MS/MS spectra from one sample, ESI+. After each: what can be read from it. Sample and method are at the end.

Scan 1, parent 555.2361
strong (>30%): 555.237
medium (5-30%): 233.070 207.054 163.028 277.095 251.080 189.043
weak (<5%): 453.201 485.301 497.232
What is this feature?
Formula: undetermined. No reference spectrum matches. Retention time: 2.9 min.

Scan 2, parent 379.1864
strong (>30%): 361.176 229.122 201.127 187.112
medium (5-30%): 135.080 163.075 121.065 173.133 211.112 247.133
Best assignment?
C19H27N2O6+; most likely C19H26N2O6 as [M+H]+. No structure assigned. Confidence 0.89. Retention time: 2.9 min.
Annotated peaks: m/z 121.065 C8H9O+; m/z 135.080 C9H11O+; m/z 163.075 C10H11O2+; m/z 173.133 C13H17+; m/z 187.112 C13H15O+ loss of C6H12N2O5; m/z 201.127 C14H17O+ loss of C5H10N2O5; m/z 211.112 C15H15O+ loss of C4H12N2O5; m/z 229.122 C15H17O2+ loss of C4H10N2O4; m/z 247.133 C15H19O3+ loss of C4H8N2O3; m/z 361.176 C19H25N2O5+ loss of H2O
Chance of each structure for C19H26N2O6 [M+H]+: CC(C=CC1(O)C(C)=CC(=O)CC1(C)C)=CC(=O)NC(CC(N)=O)C(=O)O, p=0.41; something else, p=0.59

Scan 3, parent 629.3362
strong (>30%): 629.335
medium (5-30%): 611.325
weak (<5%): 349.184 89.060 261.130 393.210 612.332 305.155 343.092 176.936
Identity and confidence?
Precursor loses H2O to 611.325. Fragments with one fitting formula: 89.060 C4H9O2+. Formula: undetermined. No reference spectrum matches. Retention time: 2.9 min.

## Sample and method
Species: Homo sapiens
MS platform: Q Exactive
Study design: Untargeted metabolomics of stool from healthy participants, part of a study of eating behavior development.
Clinical group: healthy
Extract: ethanol-water (9:1)
Method: C18 RP-UHPLC, Q Exactive, positive mode
Material: stool
Dataset: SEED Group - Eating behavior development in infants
Tags: Metabolomics
Accession: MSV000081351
